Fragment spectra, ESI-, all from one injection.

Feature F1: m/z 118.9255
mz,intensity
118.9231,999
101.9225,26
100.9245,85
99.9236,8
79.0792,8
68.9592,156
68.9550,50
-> Likely inorganic or metal-containing ion. The spectrum may be mixed. Retention 20.1 min. Energy setting: 21.5.

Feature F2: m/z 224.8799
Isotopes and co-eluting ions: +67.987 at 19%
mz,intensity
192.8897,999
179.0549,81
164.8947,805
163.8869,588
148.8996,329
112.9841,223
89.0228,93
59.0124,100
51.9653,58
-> Likely inorganic or metal-containing ion. Retention 20.1 min. Energy setting: 21.5.

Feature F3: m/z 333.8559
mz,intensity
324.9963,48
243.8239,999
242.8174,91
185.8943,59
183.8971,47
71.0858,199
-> Likely inorganic or metal-containing ion. This scan alone may not settle the call. Retention 20.1 min. Energy setting: 21.5.

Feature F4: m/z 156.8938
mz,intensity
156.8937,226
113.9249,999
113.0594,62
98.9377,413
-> Likely inorganic or metal-containing ion. The spectrum may be mixed. Retention 20.1 min. Energy setting: 21.5.

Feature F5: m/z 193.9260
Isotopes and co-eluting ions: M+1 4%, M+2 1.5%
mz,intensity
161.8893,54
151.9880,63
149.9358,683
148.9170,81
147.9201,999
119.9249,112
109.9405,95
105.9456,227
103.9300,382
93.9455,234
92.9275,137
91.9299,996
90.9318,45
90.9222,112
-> Likely inorganic or metal-containing ion. Retention 20.1 min. Energy setting: 21.5.

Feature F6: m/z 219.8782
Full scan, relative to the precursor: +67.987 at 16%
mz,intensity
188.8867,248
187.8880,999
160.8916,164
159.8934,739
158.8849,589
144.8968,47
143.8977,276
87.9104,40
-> Likely inorganic or metal-containing ion. Retention 20.1 min. Energy setting: 21.5.

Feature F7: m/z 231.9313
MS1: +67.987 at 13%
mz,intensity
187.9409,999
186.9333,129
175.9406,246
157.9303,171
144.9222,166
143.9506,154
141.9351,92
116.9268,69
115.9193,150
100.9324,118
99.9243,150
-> Likely inorganic or metal-containing ion. Retention 20.1 min. Energy setting: 21.5.

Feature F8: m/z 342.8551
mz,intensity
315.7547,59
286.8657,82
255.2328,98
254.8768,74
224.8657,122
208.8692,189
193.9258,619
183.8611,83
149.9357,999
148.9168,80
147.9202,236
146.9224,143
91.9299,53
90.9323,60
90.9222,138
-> Likely inorganic or metal-containing ion. Retention 20.1 min. Energy setting: 21.5.

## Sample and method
Organism or sample type: Solanum lycopersicum
Instrument: Thermo Q Exactive Plus Orbitrap
Method: C30 reversed phase, negative mode
Material: roots
Strain: Moneymaker
Treatment: hypoxia (48 h waterlogging)
Extract: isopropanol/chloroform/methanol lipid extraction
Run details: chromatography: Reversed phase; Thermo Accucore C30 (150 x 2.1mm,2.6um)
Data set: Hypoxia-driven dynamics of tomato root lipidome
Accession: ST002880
